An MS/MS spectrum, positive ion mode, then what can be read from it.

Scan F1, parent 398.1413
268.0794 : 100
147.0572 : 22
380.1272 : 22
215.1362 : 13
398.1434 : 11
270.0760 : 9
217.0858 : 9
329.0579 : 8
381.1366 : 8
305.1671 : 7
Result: Precursor loses H2O to 380.1272. No confident formula. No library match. RT = 1.6 min

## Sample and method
Organism: Homo sapiens
Acquired on: maXis
Study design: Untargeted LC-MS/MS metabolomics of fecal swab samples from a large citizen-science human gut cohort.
Clinical group: unhealthy (not otherwise specified)
Material: feces
Extract: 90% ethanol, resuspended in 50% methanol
Study: AmericanGut3K dataset
Keywords: Fecal
Repository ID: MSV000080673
